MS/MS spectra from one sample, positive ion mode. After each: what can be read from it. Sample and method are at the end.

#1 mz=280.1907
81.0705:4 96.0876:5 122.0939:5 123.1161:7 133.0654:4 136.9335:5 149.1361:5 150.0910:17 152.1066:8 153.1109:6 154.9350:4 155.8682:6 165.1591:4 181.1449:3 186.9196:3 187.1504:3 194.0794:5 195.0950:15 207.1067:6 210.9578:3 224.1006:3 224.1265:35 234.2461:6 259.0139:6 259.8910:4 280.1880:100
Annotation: By mass alone: 123.1161 C9H15+, 81.0705 C6H9+. No confident formula. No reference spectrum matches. Elutes at 4.4 min.

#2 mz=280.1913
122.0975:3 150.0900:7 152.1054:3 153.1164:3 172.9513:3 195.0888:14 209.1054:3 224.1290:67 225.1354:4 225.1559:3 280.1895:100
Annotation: Ion C16H26NO3+, likely [M+H]+ of C16H25NO3; structure open. This scan alone may not settle the call. Estimated probability 0.70. Elutes at 4.4 min.
Annotated peaks: m/z 280.1895 C16H26NO3+ precursor; m/z 224.1290 C12H18NO3+; m/z 195.0888 C10H13NO3+•

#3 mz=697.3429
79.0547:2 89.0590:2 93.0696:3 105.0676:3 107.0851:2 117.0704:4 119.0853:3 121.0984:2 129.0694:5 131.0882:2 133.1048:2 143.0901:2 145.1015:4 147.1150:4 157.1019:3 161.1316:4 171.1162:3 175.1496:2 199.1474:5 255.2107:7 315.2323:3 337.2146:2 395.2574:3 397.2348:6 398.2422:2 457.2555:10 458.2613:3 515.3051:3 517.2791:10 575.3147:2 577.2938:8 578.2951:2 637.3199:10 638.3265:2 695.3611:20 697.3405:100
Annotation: Mass differences fit C2H4O2 to 637.3199, C6H12O6 to 517.2791. By mass alone: 171.1162 C13H15+, 161.1316 C12H17+, 157.1019 C12H13+, 145.1015 C11H13+, 129.0694 C10H9+, 119.0853 C9H11+, 117.0704 C9H9+, 107.0851 C8H11+, 93.0696 C7H9+, 89.0590 C4H9O2+, 79.0547 C6H7+. No confident formula. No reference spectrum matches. Elutes at 4.1 min.

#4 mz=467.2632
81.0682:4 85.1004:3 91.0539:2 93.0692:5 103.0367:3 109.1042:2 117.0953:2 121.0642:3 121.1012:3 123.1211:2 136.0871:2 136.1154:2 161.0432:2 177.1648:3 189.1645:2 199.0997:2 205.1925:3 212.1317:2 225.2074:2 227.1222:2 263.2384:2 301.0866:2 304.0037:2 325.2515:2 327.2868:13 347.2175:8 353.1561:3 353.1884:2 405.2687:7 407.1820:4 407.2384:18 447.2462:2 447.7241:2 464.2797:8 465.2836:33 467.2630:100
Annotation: Ion formula probably C23H40NaO8+. This scan alone may not settle the call. Elutes at 4.4 min.

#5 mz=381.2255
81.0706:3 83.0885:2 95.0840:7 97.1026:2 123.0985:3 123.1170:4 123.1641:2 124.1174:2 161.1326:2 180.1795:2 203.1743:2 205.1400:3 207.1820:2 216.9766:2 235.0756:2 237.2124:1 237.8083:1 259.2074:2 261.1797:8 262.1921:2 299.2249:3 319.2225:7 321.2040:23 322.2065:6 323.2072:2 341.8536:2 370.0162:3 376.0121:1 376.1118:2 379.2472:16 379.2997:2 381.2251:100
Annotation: Ion formula probably C19H34NaO6+. This scan alone may not settle the call. Elutes at 4.5 min.

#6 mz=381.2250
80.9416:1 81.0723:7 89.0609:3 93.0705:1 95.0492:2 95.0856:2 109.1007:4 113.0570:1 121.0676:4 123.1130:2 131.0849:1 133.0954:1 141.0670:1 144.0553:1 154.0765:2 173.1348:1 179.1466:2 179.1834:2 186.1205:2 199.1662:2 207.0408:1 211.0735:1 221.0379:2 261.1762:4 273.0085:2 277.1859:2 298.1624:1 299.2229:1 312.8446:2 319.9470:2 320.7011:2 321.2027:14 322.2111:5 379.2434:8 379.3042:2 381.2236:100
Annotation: Ion formula probably C19H34NaO6+. Elutes at 4.5 min.

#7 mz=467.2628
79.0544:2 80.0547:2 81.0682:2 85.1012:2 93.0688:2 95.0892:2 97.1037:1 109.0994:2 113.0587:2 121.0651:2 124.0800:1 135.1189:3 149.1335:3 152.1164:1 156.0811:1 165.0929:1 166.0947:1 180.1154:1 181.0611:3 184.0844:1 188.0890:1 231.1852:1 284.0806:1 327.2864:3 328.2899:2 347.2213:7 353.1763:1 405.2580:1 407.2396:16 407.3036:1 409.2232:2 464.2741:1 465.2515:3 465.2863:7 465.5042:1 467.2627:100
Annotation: Ion formula probably C23H40NaO8+. This scan alone may not settle the call. Estimated probability 0.79. Elutes at 4.4 min.
Annotated peaks: m/z 467.2627 C23H40NaO8+ precursor; m/z 407.2396 C21H36NaO6+; m/z 347.2213 C21H31O4+; m/z 121.0651 C8H9O+; m/z 113.0587 C6H9O2+; m/z 93.0688 C7H9+; m/z 85.1012 C6H13+; m/z 79.0544 C6H7+

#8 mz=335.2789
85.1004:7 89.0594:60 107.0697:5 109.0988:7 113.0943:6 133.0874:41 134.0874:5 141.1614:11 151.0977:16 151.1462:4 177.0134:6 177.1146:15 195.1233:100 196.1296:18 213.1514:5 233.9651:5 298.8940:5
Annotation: Ion C18H39O5+, likely [M+H]+ of C18H38O5; structure open. Class: Organooxygen compounds. This scan alone may not settle the call. Estimated probability 0.80. Elutes at 4.1 min.
Annotated peaks: m/z 195.1233 C8H19O5+; m/z 107.0697 C4H11O3+; m/z 85.1004 C6H13+
Chance of each structure for C18H38O5 [M+H]+: 0.16 2-[2-[2-(2-decoxyethoxy)ethoxy]ethoxy]ethanol, CCCCCCCCCCOCCOCCOCCOCCO; 0.03 2-[2-[2-[2-(3-methylnonoxy)ethoxy]ethoxy]ethoxy]ethanol, CCCCCCC(C)CCOCCOCCOCCOCCO; 0.81 other

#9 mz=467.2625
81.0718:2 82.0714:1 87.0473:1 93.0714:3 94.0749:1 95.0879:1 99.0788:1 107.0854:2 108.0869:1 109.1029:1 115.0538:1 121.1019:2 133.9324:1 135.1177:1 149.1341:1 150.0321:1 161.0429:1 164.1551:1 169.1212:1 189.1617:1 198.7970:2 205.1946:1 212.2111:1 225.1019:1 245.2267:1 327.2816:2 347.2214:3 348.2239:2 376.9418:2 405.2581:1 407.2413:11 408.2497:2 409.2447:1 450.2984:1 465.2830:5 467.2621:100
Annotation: Ion formula probably C23H40NaO8+. This scan alone may not settle the call. Elutes at 4.3 min.

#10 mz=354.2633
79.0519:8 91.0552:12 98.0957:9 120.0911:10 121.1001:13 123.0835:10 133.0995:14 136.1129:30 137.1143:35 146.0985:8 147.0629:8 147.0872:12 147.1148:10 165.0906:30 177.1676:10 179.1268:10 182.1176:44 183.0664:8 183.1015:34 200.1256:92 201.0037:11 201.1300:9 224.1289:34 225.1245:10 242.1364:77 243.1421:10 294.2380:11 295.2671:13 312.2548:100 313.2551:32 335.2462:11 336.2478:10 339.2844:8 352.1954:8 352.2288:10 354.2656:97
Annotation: Composition C20H36NO4+; not identified further. Elutes at 4.3 min.

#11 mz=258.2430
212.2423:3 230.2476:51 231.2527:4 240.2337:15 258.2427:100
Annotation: Ion formula probably C15H32NO2+. This scan alone may not settle the call. Estimated probability 0.75. Elutes at 4.4 min.
Annotated peaks: m/z 258.2427 C15H32NO2+ precursor; m/z 230.2476 C14H32NO+

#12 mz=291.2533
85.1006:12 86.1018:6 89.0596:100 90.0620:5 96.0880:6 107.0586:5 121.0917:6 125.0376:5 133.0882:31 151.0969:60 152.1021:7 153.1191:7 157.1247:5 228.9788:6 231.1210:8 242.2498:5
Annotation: Ion C16H35O4+, likely [M+H]+ of C16H34O4; structure open. Class: Organooxygen compounds. This scan alone may not settle the call. Estimated probability 0.91. Elutes at 4.2 min.
Annotated peaks: m/z 151.0969 C6H15O4+; m/z 85.1006 C6H13+
Chance of each structure for C16H34O4 [M+H]+: 0.44 2-[2-(2-decoxyethoxy)ethoxy]ethanol, CCCCCCCCCCOCCOCCOCCO; 0.13 2-[2-(2-decan-2-yloxyethoxy)ethoxy]ethanol, CCCCCCCCC(C)OCCOCCOCCO; 0.04 2-[2-(2-decan-3-yloxyethoxy)ethoxy]ethanol, CCCCCCCC(CC)OCCOCCOCCO; 0.39 other

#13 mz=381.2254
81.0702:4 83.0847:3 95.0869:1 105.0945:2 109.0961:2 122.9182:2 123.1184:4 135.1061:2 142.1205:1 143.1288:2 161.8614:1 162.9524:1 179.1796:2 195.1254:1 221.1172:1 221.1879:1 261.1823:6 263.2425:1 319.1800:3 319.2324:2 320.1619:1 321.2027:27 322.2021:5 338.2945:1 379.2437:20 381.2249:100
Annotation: Ion formula probably C19H34NaO6+. This scan alone may not settle the call. Estimated probability 0.81. Elutes at 4.5 min.
Annotated peaks: m/z 381.2249 C19H34NaO6+ precursor; m/z 321.2027 C17H30NaO4+; m/z 261.1823 C15H26NaO2+; m/z 221.1879 C13H26NaO+; m/z 179.1796 C13H23+; m/z 83.0847 C6H11+; m/z 81.0702 C6H9+

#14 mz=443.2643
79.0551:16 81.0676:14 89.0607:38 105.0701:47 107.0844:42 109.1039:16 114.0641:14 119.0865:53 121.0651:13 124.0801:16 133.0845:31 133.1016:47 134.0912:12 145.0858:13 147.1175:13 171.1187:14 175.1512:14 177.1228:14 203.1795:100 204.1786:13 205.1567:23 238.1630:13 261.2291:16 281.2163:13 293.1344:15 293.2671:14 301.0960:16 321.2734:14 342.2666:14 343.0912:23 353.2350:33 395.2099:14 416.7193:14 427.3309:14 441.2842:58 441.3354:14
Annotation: Ion formula probably C23H39O8+. Elutes at 4.2 min.

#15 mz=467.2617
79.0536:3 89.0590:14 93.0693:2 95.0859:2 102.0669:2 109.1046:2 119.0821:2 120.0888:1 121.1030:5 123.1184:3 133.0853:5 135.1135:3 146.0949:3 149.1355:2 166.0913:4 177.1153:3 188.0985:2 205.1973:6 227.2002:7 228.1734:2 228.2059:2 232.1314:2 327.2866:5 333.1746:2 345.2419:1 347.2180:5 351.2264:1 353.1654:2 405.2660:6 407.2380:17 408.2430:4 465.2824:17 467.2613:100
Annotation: Ion formula probably C23H40NaO8+. This scan alone may not settle the call. Elutes at 4.5 min.

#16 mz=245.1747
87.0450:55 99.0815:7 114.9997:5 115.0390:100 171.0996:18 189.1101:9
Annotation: Ion C13H25O4+, likely [M+H]+ of C13H24O4; structure open. This scan alone may not settle the call. Estimated probability 0.93. Elutes at 4.3 min.
Annotated peaks: m/z 115.0390 C5H7O3+
Chance of each structure for C13H24O4 [M+H]+: 0.10 dibutyl pentanedioate, CCCCOC(=O)CCCC(=O)OCCCC; 0.08 bis(2-methylpropyl) pentanedioate, CC(C)COC(=O)CCCC(=O)OCC(C)C; 0.05 dibutyl 2-methylbutanedioate, CCCCOC(=O)CC(C)C(=O)OCCCC; 0.77 other

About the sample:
Organism: Homo sapiens
Mass spectrometer: maXis
Study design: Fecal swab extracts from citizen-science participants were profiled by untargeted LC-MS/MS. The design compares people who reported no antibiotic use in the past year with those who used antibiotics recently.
Run details: method: RP C18 LC-MS/MS positive, maXis qTOF; extract: 90% ethanol; material: feces (swab extract)
Project: AMG 500 antibiotics 09222016
Keywords: Fecal, American Gut, antibiotic
